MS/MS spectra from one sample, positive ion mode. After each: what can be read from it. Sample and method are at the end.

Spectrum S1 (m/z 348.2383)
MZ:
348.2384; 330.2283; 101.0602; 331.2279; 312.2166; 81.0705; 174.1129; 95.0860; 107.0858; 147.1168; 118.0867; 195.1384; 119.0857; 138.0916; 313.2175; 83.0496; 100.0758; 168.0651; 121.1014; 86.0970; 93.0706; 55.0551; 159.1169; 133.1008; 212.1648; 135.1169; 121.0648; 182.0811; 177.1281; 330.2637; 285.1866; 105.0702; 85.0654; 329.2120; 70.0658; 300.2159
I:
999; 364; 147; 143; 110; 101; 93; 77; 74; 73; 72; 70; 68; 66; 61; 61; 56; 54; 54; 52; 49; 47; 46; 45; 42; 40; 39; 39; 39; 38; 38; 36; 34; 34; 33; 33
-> Ion C17H34NO6+, likely [M+H]+ of C17H33NO6; structure open. RT 160 s.
Peak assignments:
  55.0551: C4H7+
  70.0658: C4H8N+
  81.0705: C6H9+
  83.0496: C5H7O+
  85.0654: C5H9O+
  86.0970: C5H12N+
  93.0706: C7H9+
  95.0860: C7H11+
  100.0758: C5H10NO+
  101.0602: C5H9O2+
  105.0702: C8H9+
  107.0858: C8H11+
  118.0867: C5H12NO2+
  119.0857: C9H11+
  121.0648: C8H9O+
  121.1014: C9H13+
  133.1008: C10H13+
  135.1169: C10H15+
  138.0916: C8H12NO+
  147.1168: C11H15+
  159.1169: C12H15+ (loss of C5H19NO6)
  168.0651: C8H10NO3+ (loss of C9H24O3)
  174.1129: C8H16NO3+ (loss of C9H18O3)
  177.1281: C12H17O+ (loss of C5H17NO5)
  182.0811: C9H12NO3+ (loss of C8H22O3)
  212.1648: C12H22NO2+ (loss of C5H12O4)
  312.2166: C17H30NO4+ (loss of 2 H2O)
  330.2283: C17H32NO5+ (loss of H2O)
  348.2384: precursor

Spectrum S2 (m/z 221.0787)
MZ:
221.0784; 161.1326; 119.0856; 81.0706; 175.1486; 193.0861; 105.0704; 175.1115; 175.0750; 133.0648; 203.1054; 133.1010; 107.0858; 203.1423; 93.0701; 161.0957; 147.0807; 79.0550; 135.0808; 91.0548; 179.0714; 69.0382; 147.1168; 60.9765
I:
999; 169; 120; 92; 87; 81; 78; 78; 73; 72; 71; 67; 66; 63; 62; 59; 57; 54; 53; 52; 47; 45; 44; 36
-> Ion C10H14NaO4+, likely [M+Na]+ of C10H14O4; structure open. RT 162 s.
Chance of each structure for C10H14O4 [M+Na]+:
  Guaifenesin, COc1ccccc1OCC(O)CO 0.14
  not listed 0.86
Peak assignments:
  79.0550: C6H7+ (loss of C4H7NaO4)
  81.0706: C6H9+ (loss of C4H5NaO4)
  91.0548: C7H7+ (loss of C3H7NaO4)
  93.0701: C7H9+ (loss of C3H5NaO4)
  105.0704: C8H9+ (loss of C2H5NaO4)
  107.0858: C8H11+ (loss of C2H3NaO4)
  119.0856: C9H11+ (loss of CH3NaO4)
  133.0648: C9H9O+ (loss of CH5NaO3)
  135.0808: C9H11O+ (loss of CH3NaO3)
  147.0807: C10H11O+ (loss of H3NaO3)
  179.0714: C10H11O3+ (loss of H3NaO)
  221.0784: precursor

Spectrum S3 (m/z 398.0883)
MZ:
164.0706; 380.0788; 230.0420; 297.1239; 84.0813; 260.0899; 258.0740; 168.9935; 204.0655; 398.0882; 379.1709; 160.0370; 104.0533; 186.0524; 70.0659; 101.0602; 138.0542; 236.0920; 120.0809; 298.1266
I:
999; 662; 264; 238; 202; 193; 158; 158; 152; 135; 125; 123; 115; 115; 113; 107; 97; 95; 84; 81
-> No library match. Ranked ion formulas (unconfirmed): C15H21NNaO8S+, score 0.10. Mass differences fit H2O to 380.0788. Low-mass fragments fit 120.0809 C8H10N+, 101.0602 C5H9O2+, 84.0813 C5H10N+. RT 162 s.

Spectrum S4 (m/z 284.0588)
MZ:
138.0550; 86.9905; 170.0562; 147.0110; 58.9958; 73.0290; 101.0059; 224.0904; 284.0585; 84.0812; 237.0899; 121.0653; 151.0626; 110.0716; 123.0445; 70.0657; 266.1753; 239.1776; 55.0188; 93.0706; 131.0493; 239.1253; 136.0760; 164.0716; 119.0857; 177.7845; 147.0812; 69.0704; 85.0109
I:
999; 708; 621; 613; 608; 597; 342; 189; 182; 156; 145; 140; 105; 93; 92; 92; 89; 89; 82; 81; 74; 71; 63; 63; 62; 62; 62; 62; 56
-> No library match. No confident formula. Low-mass fragments fit 138.0550 C7H8NO2+, 136.0760 C8H10NO+, 123.0445 C7H7O2+, 121.0653 C8H9O+, 119.0857 C9H11+, 84.0812 C5H10N+, 70.0657 C4H8N+, 69.0704 C5H9+. RT 163 s.

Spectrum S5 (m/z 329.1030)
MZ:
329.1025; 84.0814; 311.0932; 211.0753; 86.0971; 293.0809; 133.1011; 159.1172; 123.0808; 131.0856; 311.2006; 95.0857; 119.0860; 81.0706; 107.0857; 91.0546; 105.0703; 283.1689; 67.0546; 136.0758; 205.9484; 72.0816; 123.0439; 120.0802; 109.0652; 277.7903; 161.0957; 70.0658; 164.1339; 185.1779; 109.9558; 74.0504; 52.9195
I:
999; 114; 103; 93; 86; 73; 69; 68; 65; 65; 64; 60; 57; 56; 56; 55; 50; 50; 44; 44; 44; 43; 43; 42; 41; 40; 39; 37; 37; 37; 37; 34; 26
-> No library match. No confident formula. Mass differences fit H2O to 311.0932. Low-mass fragments fit 159.1172 C12H15+, 136.0758 C8H10NO+, 133.1011 C10H13+, 131.0856 C10H11+, 123.0808 C8H11O+, 123.0439 C7H7O2+, 119.0860 C9H11+, 109.0652 C7H9O+, 107.0857 C8H11+, 105.0703 C8H9+, 95.0857 C7H11+, 91.0546 C7H7+, 67.0546 C5H7+. RT 165 s.

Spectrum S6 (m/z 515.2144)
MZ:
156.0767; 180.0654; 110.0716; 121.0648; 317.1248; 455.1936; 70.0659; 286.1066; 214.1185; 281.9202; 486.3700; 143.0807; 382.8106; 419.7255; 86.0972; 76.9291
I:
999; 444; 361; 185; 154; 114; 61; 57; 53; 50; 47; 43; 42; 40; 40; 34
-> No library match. No confident formula. Mass differences fit C2H4O2 to 455.1936. Low-mass fragments fit 156.0767 C6H10N3O2+, 121.0648 C8H9O+, 110.0716 C5H8N3+. RT 165 s.

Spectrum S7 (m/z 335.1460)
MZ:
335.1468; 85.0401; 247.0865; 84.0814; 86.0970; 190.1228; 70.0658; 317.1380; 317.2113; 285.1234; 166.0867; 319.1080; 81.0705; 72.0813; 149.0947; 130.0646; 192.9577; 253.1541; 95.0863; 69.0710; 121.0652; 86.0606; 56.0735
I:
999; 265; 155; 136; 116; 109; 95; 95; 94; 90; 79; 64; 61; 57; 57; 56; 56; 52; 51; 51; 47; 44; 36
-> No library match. No confident formula. Low-mass fragments fit 166.0867 C9H12NO2+, 121.0652 C8H9O+, 86.0970 C5H12N+, 86.0606 C4H8NO+, 85.0401 C3H5N2O+, 84.0814 C5H10N+, 72.0813 C4H10N+. RT 167 s.

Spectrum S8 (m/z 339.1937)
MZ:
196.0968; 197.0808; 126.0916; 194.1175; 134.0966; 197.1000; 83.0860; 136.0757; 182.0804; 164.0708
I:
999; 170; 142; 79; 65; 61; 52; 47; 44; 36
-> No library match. No confident formula. Low-mass fragments fit 134.0966 C9H12N+, 126.0916 C7H12NO+, 83.0860 C6H11+. RT 168 s.

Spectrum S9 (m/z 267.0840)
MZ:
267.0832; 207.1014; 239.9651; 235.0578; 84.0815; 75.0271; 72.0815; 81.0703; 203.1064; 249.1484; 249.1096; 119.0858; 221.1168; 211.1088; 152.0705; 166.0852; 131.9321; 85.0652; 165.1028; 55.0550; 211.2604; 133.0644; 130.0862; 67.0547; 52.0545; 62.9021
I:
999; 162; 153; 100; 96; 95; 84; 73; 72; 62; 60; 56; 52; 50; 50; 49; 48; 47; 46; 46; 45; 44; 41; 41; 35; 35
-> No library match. No confident formula. Mass differences fit CH4O to 235.0578. Low-mass fragments fit 130.0862 C6H12NO2+, 85.0652 C5H9O+, 81.0703 C6H9+, 67.0547 C5H7+. RT 168 s.

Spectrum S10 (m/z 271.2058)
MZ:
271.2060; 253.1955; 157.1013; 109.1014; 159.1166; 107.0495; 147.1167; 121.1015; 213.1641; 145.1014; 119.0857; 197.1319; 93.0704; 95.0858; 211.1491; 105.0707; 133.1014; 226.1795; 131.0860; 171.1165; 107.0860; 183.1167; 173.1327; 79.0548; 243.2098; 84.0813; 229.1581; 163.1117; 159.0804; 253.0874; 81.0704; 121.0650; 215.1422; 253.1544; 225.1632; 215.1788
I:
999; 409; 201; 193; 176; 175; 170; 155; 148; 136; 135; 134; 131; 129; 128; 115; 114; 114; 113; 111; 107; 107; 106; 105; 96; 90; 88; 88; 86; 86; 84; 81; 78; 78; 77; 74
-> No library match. No confident formula. Mass differences fit H2O to 253.1955. Low-mass fragments fit 173.1327 C13H17+, 163.1117 C11H15O+, 159.1166 C12H15+, 159.0804 C11H11O+, 157.1013 C12H13+, 147.1167 C11H15+, 145.1014 C11H13+, 133.1014 C10H13+, 131.0860 C10H11+, 121.1015 C9H13+, 121.0650 C8H9O+, 119.0857 C9H11+, 109.1014 C8H13+, 107.0860 C8H11+, 107.0495 C7H7O+, 95.0858 C7H11+, 93.0704 C7H9+, 81.0704 C6H9+, 79.0548 C6H7+. RT 170 s.

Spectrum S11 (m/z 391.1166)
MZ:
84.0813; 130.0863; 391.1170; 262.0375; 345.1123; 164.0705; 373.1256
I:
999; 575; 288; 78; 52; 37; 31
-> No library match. Ranked ion formulas (unconfirmed): C18H20ClN4O4+, score 0.26. Low-mass fragments fit 130.0863 C6H12NO2+, 84.0813 C5H10N+. RT 171 s.

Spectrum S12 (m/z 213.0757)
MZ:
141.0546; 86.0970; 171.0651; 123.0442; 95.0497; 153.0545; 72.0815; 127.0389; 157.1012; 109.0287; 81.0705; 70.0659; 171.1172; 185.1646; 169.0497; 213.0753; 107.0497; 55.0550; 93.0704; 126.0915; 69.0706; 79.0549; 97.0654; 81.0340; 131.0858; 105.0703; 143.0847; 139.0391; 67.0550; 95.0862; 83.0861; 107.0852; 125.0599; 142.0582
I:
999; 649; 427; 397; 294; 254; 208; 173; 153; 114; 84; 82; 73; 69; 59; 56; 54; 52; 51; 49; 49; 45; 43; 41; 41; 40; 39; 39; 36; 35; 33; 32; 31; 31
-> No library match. No confident formula. Mass differences fit C2H2O to 171.0651, C2H4O2 to 153.0545. Low-mass fragments fit 171.0651 C8H11O4+, 169.0497 C8H9O4+, 153.0545 C8H9O3+, 141.0546 C7H9O3+, 127.0389 C6H7O3+, 123.0442 C7H7O2+, 109.0287 C6H5O2+, 107.0497 C7H7O+, 95.0497 C6H7O+, 93.0704 C7H9+. RT 172 s.

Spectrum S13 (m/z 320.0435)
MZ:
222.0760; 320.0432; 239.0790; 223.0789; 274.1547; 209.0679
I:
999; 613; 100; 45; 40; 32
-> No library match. Ranked ion formulas (unconfirmed): C11H14NO8S+, score 0.71. Top candidate: [M+H]+ of C11H13NO8S. RT 173 s.

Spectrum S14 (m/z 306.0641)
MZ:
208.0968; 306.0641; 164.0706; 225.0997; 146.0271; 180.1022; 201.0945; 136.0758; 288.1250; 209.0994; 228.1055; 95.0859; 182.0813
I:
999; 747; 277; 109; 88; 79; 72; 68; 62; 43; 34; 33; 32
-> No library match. Ranked ion formulas (unconfirmed): C11H16NO7S+, score 0.77. Top candidate: [M+H]+ of C11H15NO7S. Under C11H16NO7S+: fragments: 208.0968 C11H14NO3+, 180.1022 C10H14NO2+, 164.0706 C9H10NO2+, 146.0271 C5H8NO2S+, 136.0758 C8H10NO+. RT 174 s.

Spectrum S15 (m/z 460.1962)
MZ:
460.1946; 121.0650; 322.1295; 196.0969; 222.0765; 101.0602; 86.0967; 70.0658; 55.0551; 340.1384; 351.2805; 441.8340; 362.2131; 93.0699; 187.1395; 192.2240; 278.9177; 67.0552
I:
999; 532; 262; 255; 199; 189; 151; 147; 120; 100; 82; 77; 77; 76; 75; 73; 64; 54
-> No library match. Ranked ion formulas (unconfirmed): C24H30NO8+, score 0.77. Under C24H30NO8+: peaks explained: 322.1295 C16H20NO6+, 222.0765 C11H12NO4+, 196.0969 C10H14NO3+, 121.0650 C8H9O+, 101.0602 C5H9O2+, 93.0699 C7H9+, 67.0552 C5H7+, 55.0551 C4H7+. RT 174 s.

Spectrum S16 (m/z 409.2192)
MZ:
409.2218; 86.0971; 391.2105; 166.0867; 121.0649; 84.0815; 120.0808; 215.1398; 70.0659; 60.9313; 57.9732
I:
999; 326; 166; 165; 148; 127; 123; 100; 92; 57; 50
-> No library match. No confident formula. Mass differences fit H2O to 391.2105. Low-mass fragments fit 166.0867 C9H12NO2+, 121.0649 C8H9O+, 120.0808 C8H10N+. RT 179 s.

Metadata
Organism or sample type: Rattus norvegicus
Acquired on: Q Exactive
Treatment: control diet
Material: feces
Strain: Sprague Dawley
Latitude and longitude as deposited: 42.06 N, 87.67 W
Extract: methanol-water methanol-water (1:1)
Method: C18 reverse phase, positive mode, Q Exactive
Time: time point 2
Dataset: ONR Primary - Stool and Plasma
MassIVE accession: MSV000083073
